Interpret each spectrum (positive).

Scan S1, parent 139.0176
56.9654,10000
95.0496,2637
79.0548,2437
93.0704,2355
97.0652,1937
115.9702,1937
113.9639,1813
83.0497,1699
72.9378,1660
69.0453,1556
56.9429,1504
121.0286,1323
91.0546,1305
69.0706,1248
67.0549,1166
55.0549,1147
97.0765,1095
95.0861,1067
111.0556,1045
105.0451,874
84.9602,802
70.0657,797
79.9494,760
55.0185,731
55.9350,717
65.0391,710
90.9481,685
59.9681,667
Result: Probably not a sample metabolite as such: calcium adduct ion, CaC4H7N2O+. This scan alone may not settle the call. (p = 0.77). Elutes at 1496 s.

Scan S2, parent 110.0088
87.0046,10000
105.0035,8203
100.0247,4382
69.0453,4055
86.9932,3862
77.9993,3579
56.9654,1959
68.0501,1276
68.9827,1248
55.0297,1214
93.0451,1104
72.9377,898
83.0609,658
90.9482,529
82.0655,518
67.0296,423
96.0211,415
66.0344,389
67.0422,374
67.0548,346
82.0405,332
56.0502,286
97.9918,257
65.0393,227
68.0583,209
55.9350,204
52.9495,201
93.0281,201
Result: Probably not a sample metabolite as such: magnesium adduct ion, MgC3H4NO2+. (p = 0.83). Elutes at 1496 s.

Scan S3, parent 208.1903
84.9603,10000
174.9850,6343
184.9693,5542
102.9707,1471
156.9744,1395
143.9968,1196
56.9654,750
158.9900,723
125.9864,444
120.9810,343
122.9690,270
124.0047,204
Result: Likely inorganic or metal-containing ion. (p = 0.80). Elutes at 1497 s.

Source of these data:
Organism: Arabidopsis thaliana
Mass spectrometer: Q Exactive
This injection: treatment: wounding; material: leaves; extract: methanol-water (1:1); time: 6 h after wounding; genotype: wild type (Col); setting: ambient light; method: C18 reverse phase, positive ESI, Q Exactive
Study: Athaliana WT mutant 0-6h positive mode
